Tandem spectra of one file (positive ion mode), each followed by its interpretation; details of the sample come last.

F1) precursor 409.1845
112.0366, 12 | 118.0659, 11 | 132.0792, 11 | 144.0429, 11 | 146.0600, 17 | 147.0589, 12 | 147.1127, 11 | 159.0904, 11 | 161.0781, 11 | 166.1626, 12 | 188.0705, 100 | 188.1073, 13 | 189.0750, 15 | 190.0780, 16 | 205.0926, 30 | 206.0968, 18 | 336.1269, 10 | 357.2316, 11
Likely formula C22H24N4O4 ([M+H]+, ion C22H25N4O4+). A better scan would help confirm this. Confidence 0.83. Retention time: 1.6 min.
Assigned peaks: 118.0659 = C8H8N+ | 144.0429 = C7H4N4+• | 146.0600 = C9H8NO+ | 147.1127 = C6H15N2O2+ | 188.0705 = C11H10NO2+ | 188.1073 = C12H14NO+ | 190.0780 = C15H10+• | 205.0926 = C6H13N4O4+ | 206.0968 = C15H12N+

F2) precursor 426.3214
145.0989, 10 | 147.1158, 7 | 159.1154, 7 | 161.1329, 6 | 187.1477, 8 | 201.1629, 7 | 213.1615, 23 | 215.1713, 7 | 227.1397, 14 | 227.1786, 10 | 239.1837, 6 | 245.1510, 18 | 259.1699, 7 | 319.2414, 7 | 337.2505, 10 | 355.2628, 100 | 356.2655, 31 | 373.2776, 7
[M+NH4]+ of C24H40O5; probably cholic acid, CC(CCC(=O)O)C1CCC2C3C(O)CC4CC(O)CCC4(C)C3CC(O)C12C or a near isomer. Class: Steroids and steroid derivatives. A better scan would help confirm this. Confidence 0.74. Retention time: 5.1 min.
Candidates for C24H40O5 [M+NH4]+, with the chance of each: 0.26 cholic acid, CC(CCC(=O)O)C1CCC2C3C(O)CC4CC(O)CCC4(C)C3CC(O)C12C | 0.17 Cygnocholic acid, CC(CCC(=O)O)C1CC(O)C2C3C(O)CC4CC(O)CCC4(C)C3CCC12C | 0.13 Muricholic acid, CC(CCC(=O)O)C1CCC2C3C(O)C(O)C4CC(O)CCC4(C)C3CCC12C | 0.05 avicholic acid, CC(CCC(=O)O)C1C(O)CC2C3C(O)CC4CC(O)CCC4(C)C3CCC21C | 0.04 1beta,3alpha,7alpha-Trihydroxy-5beta-cholan-24-oic Acid, CC(CCC(=O)O)C1CCC2C3C(O)CC4CC(O)CC(O)C4(C)C3CCC12C | 0.35 other
Assigned peaks: 147.1158 = C11H15+ | 161.1329 = C12H17+ | 187.1477 = C14H19+ | 201.1629 = C15H21+ | 227.1786 = C17H23+ | 337.2505 = C24H33O+ (H11NO4 lost) | 355.2628 = C24H35O2+ (H9NO3 lost)

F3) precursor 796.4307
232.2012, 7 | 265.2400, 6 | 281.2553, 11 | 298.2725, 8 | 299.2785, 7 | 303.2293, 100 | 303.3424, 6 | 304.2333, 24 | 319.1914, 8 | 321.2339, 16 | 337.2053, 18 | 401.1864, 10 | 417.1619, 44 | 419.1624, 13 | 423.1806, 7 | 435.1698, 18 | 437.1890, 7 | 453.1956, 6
Best ion formula, uncertain: C45H58N5O8+. A better scan would help confirm this. Confidence 0.74. Retention time: 5.3 min.
Assigned peaks: 232.2012 = C11H26N3O2+ | 299.2785 = C16H35N4O+ | 303.2293 = C15H31N2O4+ | 321.2339 = C22H29N2+ | 337.2053 = C22H27NO2+• | 401.1864 = C25H25N2O3+ | 435.1698 = C28H23N2O3+ | 453.1956 = C20H29N4O8+

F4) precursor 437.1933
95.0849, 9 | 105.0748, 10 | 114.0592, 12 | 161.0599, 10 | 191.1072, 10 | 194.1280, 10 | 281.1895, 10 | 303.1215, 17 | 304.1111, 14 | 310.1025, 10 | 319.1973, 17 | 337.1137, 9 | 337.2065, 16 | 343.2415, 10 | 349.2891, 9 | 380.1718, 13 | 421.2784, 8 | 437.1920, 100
Best ion formula, uncertain: C24H30NaO6+. A better scan would help confirm this. Retention time: 5.5 min.

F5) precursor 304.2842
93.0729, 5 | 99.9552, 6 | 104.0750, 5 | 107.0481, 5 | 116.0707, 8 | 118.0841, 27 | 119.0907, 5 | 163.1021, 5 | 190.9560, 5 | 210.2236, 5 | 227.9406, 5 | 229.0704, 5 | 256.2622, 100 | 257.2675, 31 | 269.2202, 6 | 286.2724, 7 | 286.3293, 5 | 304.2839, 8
Best ion formula, uncertain: C17H38NO3+. Confidence 0.87. Retention time: 5.6 min.
Assigned peaks: 116.0707 = C5H10NO2+ | 256.2622 = C16H34NO+ (CH4O2 lost) | 286.2724 = C17H36NO2+ (H2O lost) | 304.2839 = C17H38NO3+ (precursor)

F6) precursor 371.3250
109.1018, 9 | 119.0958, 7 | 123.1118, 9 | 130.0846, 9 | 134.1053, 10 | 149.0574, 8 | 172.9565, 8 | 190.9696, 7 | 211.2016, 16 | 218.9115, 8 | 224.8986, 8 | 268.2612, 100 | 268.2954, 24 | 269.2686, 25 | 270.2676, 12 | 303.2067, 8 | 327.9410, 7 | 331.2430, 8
Best ion formula, uncertain: C21H43N2O3+. A better scan would help confirm this. Retention time: 5.7 min.

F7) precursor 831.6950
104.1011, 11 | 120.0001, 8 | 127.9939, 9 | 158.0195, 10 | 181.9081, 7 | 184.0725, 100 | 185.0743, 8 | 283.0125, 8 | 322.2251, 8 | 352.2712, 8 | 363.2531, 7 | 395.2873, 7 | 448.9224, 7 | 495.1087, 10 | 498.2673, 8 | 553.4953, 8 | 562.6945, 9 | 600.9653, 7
A weak lead: SM 42:0;O4, C47H97N2O8P, [M+H-H2O]+. Confidence 0.64. Retention time: 6.1 min.
Assigned peaks: 184.0725 = C5H15NO4P+ | 553.4953 = C33H65N2O4+

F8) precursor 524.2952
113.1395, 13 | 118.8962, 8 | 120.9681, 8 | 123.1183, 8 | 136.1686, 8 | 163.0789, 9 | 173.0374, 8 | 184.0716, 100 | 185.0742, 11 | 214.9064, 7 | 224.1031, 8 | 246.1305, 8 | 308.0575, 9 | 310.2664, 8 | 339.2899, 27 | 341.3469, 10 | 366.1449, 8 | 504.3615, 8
Best ion formula, uncertain: C24H47NO9P+. A better scan would help confirm this. Confidence 0.83. Retention time: 6.2 min.
Assigned peaks: 120.9681 = C2H2O4P+ | 184.0716 = C9H12O4+• | 224.1031 = C8H19NO4P+ | 339.2899 = C21H39O3+

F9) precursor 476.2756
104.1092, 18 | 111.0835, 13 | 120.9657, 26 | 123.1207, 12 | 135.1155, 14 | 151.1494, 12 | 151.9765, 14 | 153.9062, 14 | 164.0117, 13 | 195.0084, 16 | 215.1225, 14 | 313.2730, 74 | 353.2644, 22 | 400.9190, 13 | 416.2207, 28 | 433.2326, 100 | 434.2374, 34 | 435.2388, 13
The ion is C21H44NNaO7P+. A better scan would help confirm this. Retention time: 6.2 min.

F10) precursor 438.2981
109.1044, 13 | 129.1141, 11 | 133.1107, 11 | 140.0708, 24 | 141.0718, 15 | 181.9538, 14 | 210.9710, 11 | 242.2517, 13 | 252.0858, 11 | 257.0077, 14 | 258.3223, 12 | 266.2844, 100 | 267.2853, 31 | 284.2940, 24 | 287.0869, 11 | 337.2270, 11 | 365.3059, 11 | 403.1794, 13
Best ion formula, uncertain: C21H45NO6P+. Retention time: 6.4 min.

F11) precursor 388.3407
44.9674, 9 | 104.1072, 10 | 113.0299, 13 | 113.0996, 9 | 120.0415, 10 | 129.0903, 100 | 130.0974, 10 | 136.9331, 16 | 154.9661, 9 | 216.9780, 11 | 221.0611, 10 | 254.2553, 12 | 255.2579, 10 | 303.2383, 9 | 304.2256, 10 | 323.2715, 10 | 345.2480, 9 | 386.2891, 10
Best ion formula, uncertain: C22H46NO4+. A better scan would help confirm this. Confidence 0.76. Retention time: 6.6 min.
Assigned peaks: 104.1072 = C5H14NO+ | 129.0903 = C7H13O2+

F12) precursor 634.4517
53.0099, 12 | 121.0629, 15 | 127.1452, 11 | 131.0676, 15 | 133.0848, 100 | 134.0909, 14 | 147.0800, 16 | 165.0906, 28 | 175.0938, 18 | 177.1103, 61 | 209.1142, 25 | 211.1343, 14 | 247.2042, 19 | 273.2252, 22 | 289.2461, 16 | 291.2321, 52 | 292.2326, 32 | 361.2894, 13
[M+NH4]+ of C33H60O10; best candidate, uncertain: Nonoxynol-9, CCCCCCCCCc1ccc(OCCOCCOCCOCCOCCOCCOCCOCCOCCO)cc1. Much of the strong signal is not assigned to this ion. Retention time: 6.7 min.

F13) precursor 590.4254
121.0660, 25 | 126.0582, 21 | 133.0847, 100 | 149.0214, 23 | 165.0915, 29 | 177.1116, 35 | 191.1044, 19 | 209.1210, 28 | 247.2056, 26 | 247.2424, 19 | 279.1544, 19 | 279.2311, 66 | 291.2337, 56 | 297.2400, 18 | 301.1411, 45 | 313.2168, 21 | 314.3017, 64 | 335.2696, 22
Best ion formula, uncertain: C31H60NO9+. A better scan would help confirm this. Retention time: 6.7 min.

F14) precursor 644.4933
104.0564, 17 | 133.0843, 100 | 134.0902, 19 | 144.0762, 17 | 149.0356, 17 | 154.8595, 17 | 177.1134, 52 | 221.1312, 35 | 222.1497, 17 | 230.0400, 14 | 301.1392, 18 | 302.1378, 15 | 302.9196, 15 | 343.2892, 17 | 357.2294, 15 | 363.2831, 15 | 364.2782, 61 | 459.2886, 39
Best ion formula, uncertain: C32H70NO11+. A better scan would help confirm this. Much of the strong signal is not assigned to this ion. Retention time: 6.7 min.

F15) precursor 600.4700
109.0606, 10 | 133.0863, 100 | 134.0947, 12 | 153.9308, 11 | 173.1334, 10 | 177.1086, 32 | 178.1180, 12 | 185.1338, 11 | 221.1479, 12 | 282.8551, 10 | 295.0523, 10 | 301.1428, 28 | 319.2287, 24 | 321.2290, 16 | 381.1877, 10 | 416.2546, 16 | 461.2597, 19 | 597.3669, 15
Tentatively Polidocanol, CCCCCCCCCCCCOCCOCCOCCOCCOCCOCCOCCOCCOCCO or a related isomer (C30H62O10, [M+NH4]+). Retention time: 6.7 min.

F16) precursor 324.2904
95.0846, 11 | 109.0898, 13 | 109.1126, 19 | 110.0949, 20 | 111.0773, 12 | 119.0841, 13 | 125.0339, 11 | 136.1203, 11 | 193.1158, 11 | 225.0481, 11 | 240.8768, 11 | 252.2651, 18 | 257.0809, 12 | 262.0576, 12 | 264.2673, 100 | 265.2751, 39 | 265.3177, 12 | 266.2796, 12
The ion is C20H38NO2+. Much of the strong signal is not assigned to this ion. Retention time: 6.7 min.

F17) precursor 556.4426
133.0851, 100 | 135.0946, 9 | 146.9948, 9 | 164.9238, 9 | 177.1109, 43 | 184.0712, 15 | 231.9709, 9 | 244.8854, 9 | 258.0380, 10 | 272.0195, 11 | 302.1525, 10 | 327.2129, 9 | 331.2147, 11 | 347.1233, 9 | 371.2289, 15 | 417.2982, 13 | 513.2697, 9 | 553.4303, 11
Likely formula C28H58O9 ([M+NH4]+, ion C28H62NO9+). Class: Organooxygen compounds. Confidence 0.90. Retention time: 6.8 min.
Candidates for C28H58O9 [M+NH4]+, with the chance of each: 0.46 Octaethylene glycol monododecyl ether, CCCCCCCCCCCCOCCOCCOCCOCCOCCOCCOCCOCCO | 0.12 CCCCCCOCCOCCOCCOCCOCCOCCOCCOCCOCCCCCC | 0.05 CCCCCCCCCCCCC(O)COCCOCCOCCOCCOCCOCCOCCO | 0.05 CCCCCCCOCCOCCOCCOCCOCCOCCOCCOCCOCCCCC | 0.04 CCCCCCCCOCCOCCOCCOCCOCCOCCOCCOCCOCCCC | 0.28 other
Assigned peaks: 133.0851 = C6H13O3+ | 177.1109 = C8H17O4+ | 371.2289 = C16H35O9+

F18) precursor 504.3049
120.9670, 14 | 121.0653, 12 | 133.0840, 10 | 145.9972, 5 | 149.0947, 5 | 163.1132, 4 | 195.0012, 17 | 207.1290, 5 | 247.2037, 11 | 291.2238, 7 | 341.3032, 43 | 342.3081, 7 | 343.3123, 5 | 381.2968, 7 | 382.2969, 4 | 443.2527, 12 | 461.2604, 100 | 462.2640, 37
Likely the lipid LPE 18:0 (C23H48NO7P, [M+Na]+). Confidence 0.88. Retention time: 6.8 min.
Assigned peaks: 121.0653 = C8H9O+ | 145.9972 = C2H6NNaO3P+ | 341.3032 = C21H41O3+ | 381.2968 = C21H42NaO4+ | 443.2527 = C21H41NaO6P+ (C2H7NO lost) | 461.2604 = C21H43NaO7P+ (C2H5N lost)

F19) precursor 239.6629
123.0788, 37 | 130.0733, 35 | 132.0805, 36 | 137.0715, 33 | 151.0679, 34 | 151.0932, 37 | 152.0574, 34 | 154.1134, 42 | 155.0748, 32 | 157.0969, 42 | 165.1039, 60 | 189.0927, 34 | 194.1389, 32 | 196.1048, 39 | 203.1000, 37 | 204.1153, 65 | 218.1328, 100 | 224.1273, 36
No annotation. Retention time: 7.0 min.

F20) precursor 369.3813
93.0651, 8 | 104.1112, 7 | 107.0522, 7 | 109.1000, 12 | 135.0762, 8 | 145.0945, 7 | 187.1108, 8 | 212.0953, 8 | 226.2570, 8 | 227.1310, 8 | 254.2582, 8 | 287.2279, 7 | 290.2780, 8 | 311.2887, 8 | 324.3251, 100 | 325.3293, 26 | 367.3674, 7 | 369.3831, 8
Likely formula C23H48N2O ([M+H]+, ion C23H49N2O+). A better scan would help confirm this. Confidence 0.75. Retention time: 7.0 min.
Candidates for C23H48N2O [M+H]+, with the chance of each: 0.33 Stearamidopropyl dimethylamine, CCCCCCCCCCCCCCCCCC(=O)NCCCN(C)C | 0.09 N-[3-(dimethylamino)propyl]-16-methylheptadecanamide, CC(C)CCCCCCCCCCCCCCC(=O)NCCCN(C)C | 0.03 N-[1-(dimethylamino)propan-2-yl]octadecanamide, CCCCCCCCCCCCCCCCCC(=O)NC(C)CN(C)C | 0.55 other
Assigned peaks: 109.1000 = C8H13+ | 324.3251 = C21H42NO+ (C2H7N lost) | 369.3831 = C23H49N2O+ (precursor)

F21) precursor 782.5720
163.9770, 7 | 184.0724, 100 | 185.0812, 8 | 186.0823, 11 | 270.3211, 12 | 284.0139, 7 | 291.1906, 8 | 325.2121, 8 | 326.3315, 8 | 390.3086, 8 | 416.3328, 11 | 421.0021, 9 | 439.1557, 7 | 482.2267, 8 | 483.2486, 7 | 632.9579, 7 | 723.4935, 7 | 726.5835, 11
Likely the lipid PC 36:4 (C44H80NO8P, [M+H]+). Confidence 0.74. Retention time: 7.0 min.
Assigned peaks: 184.0724 = C5H15NO4P+ | 185.0812 = C9H13O4+ | 325.2121 = C15H34O5P+ | 416.3328 = C30H42N+ | 483.2486 = C25H40O7P+ | 723.4935 = C41H72O8P+ (C3H9N lost)

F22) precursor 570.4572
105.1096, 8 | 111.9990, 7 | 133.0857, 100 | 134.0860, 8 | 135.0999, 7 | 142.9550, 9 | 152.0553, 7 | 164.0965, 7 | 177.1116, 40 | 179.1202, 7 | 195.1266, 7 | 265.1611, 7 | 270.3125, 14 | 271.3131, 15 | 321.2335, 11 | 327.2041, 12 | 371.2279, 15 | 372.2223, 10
Likely formula C29H60O9 ([M+NH4]+, ion C29H64NO9+). Class: Organooxygen compounds. A better scan would help confirm this. Confidence 0.86. Retention time: 7.1 min.
Candidates for C29H60O9 [M+NH4]+, with the chance of each: 0.22 CCCCCCCCCCCC(C)OCCOCCOCCOCCOCCOCCOCCOCCO | 0.15 CCCCCCCCCCCCCOCCOCCOCCOCCOCCOCCOCCOCCO | 0.63 other
Assigned peaks: 133.0857 = C6H13O3+ | 152.0553 = C4H10NO5+ | 177.1116 = C8H17O4+ | 371.2279 = C16H35O9+ | 372.2223 = C15H34NO9+

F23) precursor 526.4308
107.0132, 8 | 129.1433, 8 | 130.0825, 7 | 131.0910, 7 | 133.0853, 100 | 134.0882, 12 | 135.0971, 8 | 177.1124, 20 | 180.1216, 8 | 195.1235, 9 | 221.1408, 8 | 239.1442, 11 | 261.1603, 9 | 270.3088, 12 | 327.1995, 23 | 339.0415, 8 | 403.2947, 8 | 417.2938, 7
Likely formula C27H56O8 ([M+NH4]+, ion C27H60NO8+). Class: Organooxygen compounds. A better scan would help confirm this. Confidence 0.92. Retention time: 7.2 min.
Candidates for C27H56O8 [M+NH4]+, with the chance of each: 0.15 CCCCCCCCCCCCCOCCOCCOCCOCCOCCOCCOCCO | 0.08 CCCCCCCCCCCC(C)OCCOCCOCCOCCOCCOCCOCCO (in silico) | 0.77 other
Assigned peaks: 195.1235 = C8H19O5+ | 327.1995 = C14H31O8+

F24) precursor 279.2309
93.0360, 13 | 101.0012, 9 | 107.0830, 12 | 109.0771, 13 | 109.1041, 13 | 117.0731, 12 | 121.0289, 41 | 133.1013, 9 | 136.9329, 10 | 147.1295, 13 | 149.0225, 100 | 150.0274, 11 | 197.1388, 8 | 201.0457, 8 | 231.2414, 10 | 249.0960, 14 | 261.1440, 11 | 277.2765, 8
Best ion formula, uncertain: C18H31O2+. A better scan would help confirm this. Much of the strong signal is not assigned to this ion. Retention time: 7.3 min.

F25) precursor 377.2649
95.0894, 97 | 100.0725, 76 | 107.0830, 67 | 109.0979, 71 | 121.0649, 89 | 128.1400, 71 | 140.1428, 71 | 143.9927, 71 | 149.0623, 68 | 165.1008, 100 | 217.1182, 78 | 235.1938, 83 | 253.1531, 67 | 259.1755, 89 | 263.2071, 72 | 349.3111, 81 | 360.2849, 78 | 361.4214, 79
Best ion formula, uncertain: C18H37N2O6+. Much of the strong signal is not assigned to this ion. Retention time: 7.3 min.

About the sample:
Species named by the depositors: Pseudomonas aeruginosa group
Instrument: maXis
Material: sputum culture in artificial CF medium
Setting: pH 5
Health: cystic fibrosis
Dataset: WinCF pH Experiments
